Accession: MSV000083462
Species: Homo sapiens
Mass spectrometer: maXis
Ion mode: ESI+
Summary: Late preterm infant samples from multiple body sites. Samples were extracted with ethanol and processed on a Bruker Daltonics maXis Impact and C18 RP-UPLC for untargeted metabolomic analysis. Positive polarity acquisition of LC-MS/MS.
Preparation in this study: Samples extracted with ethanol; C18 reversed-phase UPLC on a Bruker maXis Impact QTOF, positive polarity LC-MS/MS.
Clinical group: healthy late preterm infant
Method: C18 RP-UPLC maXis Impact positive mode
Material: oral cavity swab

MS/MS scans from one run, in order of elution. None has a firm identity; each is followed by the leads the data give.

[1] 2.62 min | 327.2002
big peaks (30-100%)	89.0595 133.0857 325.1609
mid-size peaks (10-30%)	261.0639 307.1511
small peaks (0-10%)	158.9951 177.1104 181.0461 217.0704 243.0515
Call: C15H27N4O4+; most likely C15H26N4O4 as [M+H]+. No structure assigned. This scan alone may not settle the call. Estimated probability 0.86.
Ranked candidates for C15H26N4O4 [M+H]+: CC=C(N)C(=O)N1CCCC1C(=O)NC(CCCCN)C(=O)O (in silico) (11%) | something else (89%)

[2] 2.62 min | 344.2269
big peaks (30-100%)	89.0600 [C4H9O2+ (*CCOCCO)] 105.0333 [C7H5O+] 133.0853 [C6H13O3+ (*CCOCCOCCO)] 163.0741 [C10H11O2+ (C4H23NO6 lost)]
mid-size peaks (10-30%)	106.0366 177.1114 [C8H17O4+ (*CCOCCOCCOCCO)]
small peaks (0-10%)	164.0788 185.0786 [C9H13O4+ (C5H21NO4 lost)] 261.0621 327.2025 [C14H31O8+ (NH3 lost)]
Call: [M+NH4]+ of C14H30O8, probably heptaethylene glycol, OCCOCCOCCOCCOCCOCCOCCO. Likely class: Organooxygen compounds. Estimated probability 0.88.
Ranked candidates for C14H30O8 [M+NH4]+: heptaethylene glycol, OCCOCCOCCOCCOCCOCCOCCO (88%) | something else (12%)

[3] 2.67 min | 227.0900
big peaks (30-100%)	140.0460 181.0483 [C9H9O4+ (C2H6O lost)]
mid-size peaks (10-30%)	95.0864 [C7H11+ (C4H4O5 lost)] 125.0589 [C7H9O2+ (C4H6O3 lost)] 138.0303 153.0541 [C8H9O3+ (C3H6O2 lost)] 171.0641 [C8H11O4+ (C3H4O lost)] 182.0505
small peaks (0-10%)	95.0502 [C6H7O+ (C5H8O4 lost)] 105.0379
Call: Tentative composition C11H15O5+. Estimated probability 0.53.

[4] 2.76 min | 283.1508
big peaks (30-100%)	265.1400 [C15H21O4+ (H2O lost)] 283.1497 [precursor]
mid-size peaks (10-30%)	281.1347
small peaks (0-10%)	99.0431 [C5H7O2+ (C10H16O3 lost)] 131.0857 [C10H11+ (C5H12O5 lost)] 149.0946 [C10H13O+ (C5H10O4 lost)] 187.1101 [C13H15O+ (C2H8O4 lost)] 237.1577 247.1351 266.1443
Call: Tentative composition C15H23O5+. This scan alone may not settle the call. Estimated probability 0.50.

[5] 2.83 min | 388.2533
big peaks (30-100%)	89.0604 [C4H9O2+ (*CCOCCO)] 133.0853 [C6H13O3+ (*CCOCCOCCO)] 177.1100 [C8H17O4+ (*CCOCCOCCOCCO)]
mid-size peaks (10-30%)	137.0950 [C9H13O+] 371.2274 [C16H35O9+ (NH3 lost)]
small peaks (0-10%)	123.0793 [C8H11O+] 134.0895 135.1157 [C10H15+] 161.1324 [C12H17+] 207.1362 [C13H19O2+ (C3H19NO7 lost)]
Call: [M+NH4]+ of C16H34O9, probably Octaethylene glycol, OCCOCCOCCOCCOCCOCCOCCOCCO. Likely class: Organooxygen compounds. Estimated probability 0.85.
Ranked candidates for C16H34O9 [M+NH4]+: Octaethylene glycol, OCCOCCOCCOCCOCCOCCOCCOCCO (85%) | something else (15%)

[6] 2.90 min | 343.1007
big peaks (30-100%)	105.0333 [C7H5O+] 163.0743 [C10H11O2+ (C5H8O7 lost)] 181.0487 [C9H9O4+ (C6H10O5 lost)]
mid-size peaks (10-30%)	140.0470
small peaks (0-10%)	95.0489 [C6H7O+] 153.0541 [C8H9O3+ (C7H10O6 lost)] 182.0524 341.1952
Call: [M+H-H2O]+ of C15H20O10; a weak lead is COc1cc(C(=O)OCC2OC(O)C(O)C(O)C2O)cc(OC)c1O or something close to it. Estimated probability 0.51.
Ranked candidates for C15H20O10 [M+H-H2O]+: COc1cc(C(=O)OCC2OC(O)C(O)C(O)C2O)cc(OC)c1O (42%) | Benzoic acid + 1O, 2MeO, O-Hex, COc1cc(C(=O)OC2OC(CO)C(O)C(O)C2O)cc(OC)c1O (8%) | COc1cc(C(=O)OC2C(O)OC(CO)C(O)C2O)cc(OC)c1O (3%) | COc1cc(C(=O)OC2C(O)C(O)OC(CO)C2O)cc(OC)c1O (in silico) (3%) | something else (44%)

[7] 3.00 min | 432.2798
big peaks (30-100%)	89.0600 [C4H9O2+ (*CCOCCO)] 133.0847 [C6H13O3+ (*CCOCCOCCO)]
mid-size peaks (10-30%)	177.1101 [C8H17O4+ (*CCOCCOCCOCCO)] 231.0542 249.0627 415.2571
small peaks (0-10%)	87.0465 134.0876 213.0415 305.0920
Call: [M+NH4]+ of C18H38O10, probably Nonaethylene glycol, OCCOCCOCCOCCOCCOCCOCCOCCOCCO. Estimated probability 0.83.
Ranked candidates for C18H38O10 [M+NH4]+: Nonaethylene glycol, OCCOCCOCCOCCOCCOCCOCCOCCOCCO (83%) | something else (17%)

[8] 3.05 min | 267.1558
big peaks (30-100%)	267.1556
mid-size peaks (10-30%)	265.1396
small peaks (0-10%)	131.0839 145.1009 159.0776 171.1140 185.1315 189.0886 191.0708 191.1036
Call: No annotation.

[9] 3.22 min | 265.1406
big peaks (30-100%)	265.1400 [precursor]
mid-size peaks (10-30%)	105.0718 109.0646 [C7H9O+ (C8H12O3 lost)] 129.0683 [C10H9+ (C5H12O4 lost)] 131.0836 [C10H11+ (C5H10O4 lost)] 135.0804 [C9H11O+ (C6H10O3 lost)] 143.0855 [C11H11+ (C4H10O4 lost)] 145.0996 [C11H13+ (C4H8O4 lost)] 159.0798 [C11H11O+ (C4H10O3 lost)] 161.0951 [C11H13O+ (C4H8O3 lost)]
Call: Tentative composition C15H21O4+. This scan alone may not settle the call. Estimated probability 0.65.

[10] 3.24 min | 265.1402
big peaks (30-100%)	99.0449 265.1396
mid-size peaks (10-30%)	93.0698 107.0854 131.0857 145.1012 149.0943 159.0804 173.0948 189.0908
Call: Unassigned.

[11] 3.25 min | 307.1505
big peaks (30-100%)	307.1511 [precursor]
mid-size peaks (10-30%)	116.1059 289.1396 [C17H21O4+ (H2O lost)] 305.1352
small peaks (0-10%)	81.0713 [C6H9+] 95.0486 [C6H7O+] 135.0794 [C9H11O+ (C8H12O4 lost)] 149.0943 [C10H13O+ (C7H10O4 lost)] 202.1073 247.0842
Call: Tentative composition C17H23O5+. The call may need more than this one scan. Estimated probability 0.59.

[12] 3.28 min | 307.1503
big peaks (30-100%)	181.0479 307.1501 [precursor]
mid-size peaks (10-30%)	167.0670 [C7H12NaO3+ (C8H12O2 lost)] 237.0265 249.1085
small peaks (0-10%)	125.0951 [C8H13O+ (C7H11NaO4 lost)] 131.0854 [C10H11+ (C5H13NaO5 lost)] 133.1020 [C10H13+ (C5H11NaO5 lost)] 289.1445 305.1332
Call: Tentative composition C15H24NaO5+. The call may need more than this one scan. Estimated probability 0.51.

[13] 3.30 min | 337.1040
big peaks (30-100%)	249.1097 335.1449 337.1046 [precursor]
mid-size peaks (10-30%)	128.9859 133.1018 [C10H13+] 161.0946 167.0697 [C9H11O3+ (C9H7NaO2 lost)] 187.0747 [C12H11O2+ (C6H7NaO3 lost)] 224.0676 335.1800
Call: Tentative composition C18H18NaO5+. This scan alone may not settle the call. Estimated probability 0.88.

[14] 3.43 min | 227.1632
big peaks (30-100%)	81.0698 [C6H9+ (C7H14O3 lost)] 95.0853 [C7H11+ (C6H12O3 lost)] 97.0647 [C6H9O+ (C7H14O2 lost)] 97.1011 [C7H13+ (C6H10O3 lost)] 107.0852 [C8H11+ (C5H12O3 lost)] 109.1006 [C8H13+ (C5H10O3 lost)] 123.0796 [C8H11O+ (C5H12O2 lost)] 125.0953 [C8H13O+ (C5H10O2 lost)] 133.1000 [C10H13+ (C3H10O3 lost)] 151.1109 [C10H15O+ (C3H8O2 lost)]
Call: C13H23O3+; most likely C13H22O3 as [M+H]+. No structure assigned. This scan alone may not settle the call. Estimated probability 0.70.

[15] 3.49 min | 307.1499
big peaks (30-100%)	307.1503 [precursor]
mid-size peaks (10-30%)	305.1347
small peaks (0-10%)	107.0870 109.0632 123.0812 [C8H11O+ (C7H13NaO4 lost)] 135.0789 145.0999 151.0762 [C9H11O2+ (C6H13NaO3 lost)] 166.0607 289.1386 [C15H22NaO4+ (H2O lost)]
Call: C15H24NaO5+; most likely C15H24O5 as [M+Na]+. No structure assigned. This scan alone may not settle the call. Estimated probability 0.77.

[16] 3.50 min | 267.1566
big peaks (30-100%)	125.0592 [C7H9O2+ (C8H14O2 lost)] 145.0637 [C10H9O+ (C5H14O3 lost)] 190.0614 209.1161 [C12H17O3+ (C3H6O lost)] 265.1395 267.1552 [precursor]
mid-size peaks (10-30%)	97.0650 [C6H9O+ (C9H14O3 lost)] 149.0948 [C10H13O+ (C5H10O3 lost)] 173.0586 191.1058 [C12H15O2+ (C3H8O2 lost)]
Call: Tentative composition C15H23O4+. This scan alone may not settle the call. Estimated probability 0.68.

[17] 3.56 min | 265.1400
big peaks (30-100%)	125.0593 [C7H9O2+ (C6H13NaO2 lost)] 209.1169 [C12H17O3+ (CH5NaO lost)] 265.1389 [precursor]
mid-size peaks (10-30%)	97.0639 [C6H9O+ (C7H13NaO3 lost)] 123.0793 145.0996 149.0946 163.1107 [C11H15O+ (C2H7NaO3 lost)] 191.1047 249.1461
Call: C13H22NaO4+; most likely C13H22O4 as [M+Na]+. No structure assigned. Estimated probability 0.89.

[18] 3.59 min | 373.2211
big peaks (30-100%)	109.1008 [C8H13+] 135.1162 [C10H15+] 137.0954 [C9H13O+] 151.1475 [C11H19+] 175.1474 [C13H19+ (C6H14O7 lost)] 193.1576 [C13H21O+ (C6H12O6 lost)] 211.1682 [C13H23O2+ (C6H10O5 lost)]
mid-size peaks (10-30%)	119.0852 [C9H11+] 133.1003 [C10H13+] 151.1113 [C10H15O+]
Call: C19H33O7+; most likely C19H32O7 as [M+H]+. No structure assigned. Likely class: Fatty Acyls. Estimated probability 0.98.
Ranked candidates for C19H32O7 [M+H]+: CC1=CC(=O)CC(C)(C)C1CCC(C)OC1OC(CO)C(O)C(O)C1O (12%) | something else (88%)

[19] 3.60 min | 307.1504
big peaks (30-100%)	307.1500 [precursor]
small peaks (0-10%)	119.0870 121.1010 [C9H13+ (C6H11NaO5 lost)] 123.0804 [C8H11O+ (C7H13NaO4 lost)] 135.0770 [C7H12NaO+ (C8H12O4 lost)] 149.0969 [C10H13O+ (C5H11NaO4 lost)] 161.0941 [C9H14NaO+ (C6H10O4 lost)] 181.0473 289.1414 [C15H22NaO4+ (H2O lost)] 305.1327
Call: C15H24NaO5+; most likely C15H24O5 as [M+Na]+. No structure assigned. This scan alone may not settle the call. Estimated probability 0.82.

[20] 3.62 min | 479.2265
big peaks (30-100%)	107.0489 [C7H7O+]
mid-size peaks (10-30%)	133.0641 [C9H9O+] 147.0798 [C10H11O+] 187.1109 [C13H15O+] 281.1522 [C19H21O2+ (C6H14O7 lost)]
small peaks (0-10%)	108.0523 145.0643 [C10H9O+] 149.0589 [C9H9O2+] 161.0951 [C11H13O+] 173.0589 [C11H9O2+]
Call: [M+H]+ of C25H34O9; a weak lead is OCC1OC(OC(CCc2ccc(O)cc2)CC(O)CCc2ccc(O)cc2)C(O)C(O)C1O or something close to it. Likely class: Diarylheptanoids. Estimated probability 0.51.
Ranked candidates for C25H34O9 [M+H]+: OCC1OC(OC(CCc2ccc(O)cc2)CC(O)CCc2ccc(O)cc2)C(O)C(O)C1O (32%) | OCC1OC(OC(CCc2ccc(O)cc2)C(O)CCCc2ccc(O)cc2)C(O)C(O)C1O (4%) | something else (64%)

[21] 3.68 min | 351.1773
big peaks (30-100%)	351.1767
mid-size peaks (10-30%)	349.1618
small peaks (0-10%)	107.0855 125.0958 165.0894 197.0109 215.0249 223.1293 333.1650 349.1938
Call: Mass differences fit H2O to 333.1650. By mass alone: 107.0855 C8H11+.

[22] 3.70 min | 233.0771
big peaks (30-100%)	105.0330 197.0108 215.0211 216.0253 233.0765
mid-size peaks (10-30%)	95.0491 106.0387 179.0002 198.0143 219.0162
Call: Ion formula C11H14NaO4+; adduct and structure open. Another ion of the same compound would help confirm this. Much of the strong signal is not assigned to this ion.

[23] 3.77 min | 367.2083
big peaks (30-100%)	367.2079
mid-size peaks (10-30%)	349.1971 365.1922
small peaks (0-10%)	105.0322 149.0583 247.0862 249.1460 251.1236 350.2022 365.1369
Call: Tentative composition C18H32NaO6+. This scan alone may not settle the call.

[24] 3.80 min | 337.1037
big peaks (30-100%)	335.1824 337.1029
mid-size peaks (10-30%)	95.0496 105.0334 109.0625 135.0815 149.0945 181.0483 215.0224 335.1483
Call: Ion formula C18H18NaO5+; adduct and structure open. This scan alone may not settle the call.

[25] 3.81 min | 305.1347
big peaks (30-100%)	305.1351 [precursor]
small peaks (0-10%)	97.0649 [C6H9O+] 135.0791 145.0994 147.1153 149.0958 [C10H13O+ (C5H9NaO4 lost)] 163.1128 [C11H15O+ (C4H7NaO4 lost)] 247.0847 289.1962 303.1181
Call: Tentative composition C15H22NaO5+. This scan alone may not settle the call. Estimated probability 0.75.

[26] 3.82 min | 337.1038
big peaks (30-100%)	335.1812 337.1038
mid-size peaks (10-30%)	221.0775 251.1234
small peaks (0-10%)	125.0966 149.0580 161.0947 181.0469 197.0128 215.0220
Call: Tentative composition C18H18NaO5+. This scan alone may not settle the call.

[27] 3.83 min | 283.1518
big peaks (30-100%)	99.0438 [C5H7O2+ (C10H16O3 lost)] 101.0602 [C5H9O2+ (C10H14O3 lost)] 147.0798 [C10H11O+ (C5H12O4 lost)] 205.1210 [C13H17O2+ (C2H6O3 lost)] 247.1321 [C15H19O3+ (2 H2O lost)] 265.1417 [C15H21O4+ (H2O lost)] 281.1711
mid-size peaks (10-30%)	135.0809 [C9H11O+ (C6H12O4 lost)] 137.0945 [C9H13O+ (C6H10O4 lost)] 223.1323 [C13H19O3+ (C2H4O2 lost)]
Call: C15H23O5+; most likely C15H22O5 as [M+H]+. No structure assigned. Estimated probability 0.74.

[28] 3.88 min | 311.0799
big peaks (30-100%)	108.0441 [C6H6NO+] 156.0106 [C6H6NO2S+ (*S(=O)(=O)c1ccc(N)cc1)] 156.0761 [C6H10N3O2+ (*Nc1cc(OC)nc(OC)n1)]
mid-size peaks (10-30%)	92.0497 [C6H6N+ (*c1ccc(N)cc1)] 154.0600 [C6H8N3O2+ (*Nc1cc(OC)nc(OC)n1)] 245.1022 [C12H13N4O2+ (H2O2S lost)] 311.0798 [precursor]
small peaks (0-10%)	155.0680 173.0575 218.0216 [C6H8N3O4S+ (*S(=O)(=O)Nc1cc(OC)nc(OC)n1)]
Call: [M+H]+ of C12H14N4O4S, probably Sulfadimethoxine, COc1cc(NS(=O)(=O)c2ccc(N)cc2)nc(OC)n1. Likely class: Benzene and substituted derivatives. Estimated probability 0.79.
Ranked candidates for C12H14N4O4S [M+H]+: Sulfadimethoxine, COc1cc(NS(=O)(=O)c2ccc(N)cc2)nc(OC)n1 (79%) | sulphamoprine, COc1cc(OC)nc(NS(=O)(=O)c2ccc(N)cc2)n1 (9%) | Sulfadoxine, COc1ncnc(NS(=O)(=O)c2ccc(N)cc2)c1OC (5%) | something else (7%)

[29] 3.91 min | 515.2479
big peaks (30-100%)	133.1001 [C10H13+] 137.0956 [C9H13O+] 191.1416 [C13H19O+] 513.2743
mid-size peaks (10-30%)	127.0381 [C6H7O3+] 135.0799 [C9H11O+] 135.1160 [C10H15+] 145.0487 [C6H9O4+] 149.1320 [C11H17+] 193.1569 [C13H21O+]
Call: C25H39O11+; most likely C25H38O11 as [M+H]+. No structure assigned. Estimated probability 0.77.
Ranked candidates for C25H38O11 [M+H]+: CC1=CC(=O)CC(C)(C)C1C=CC(C)OC1OC(CO)C(O)C(OC(=O)CC(C)(O)CC(=O)O)C1O (in silico) (9%) | CC1=CC(=O)CC(C)(C)C1C=CC(C)OC1OC(COC(=O)CC(C)(O)CC(=O)O)C(O)C(O)C1O (in silico) (5%) | something else (86%)

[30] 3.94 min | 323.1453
big peaks (30-100%)	321.1666 323.1461 [precursor]
mid-size peaks (10-30%)	121.0638 [C8H9O+] 121.1001 [C9H13+] 123.0794 [C8H11O+] 133.1015 [C10H13+ (C5H11NaO6 lost)] 135.0798 [C9H11O+ (C6H13NaO5 lost)] 137.0958 [C9H13O+ (C6H11NaO5 lost)] 145.1001 [C11H13+ (C4H11NaO6 lost)] 149.0957 [C10H13O+ (C5H11NaO5 lost)]
Call: Tentative composition C15H24NaO6+. Another ion of the same compound would help confirm this. Estimated probability 0.61.
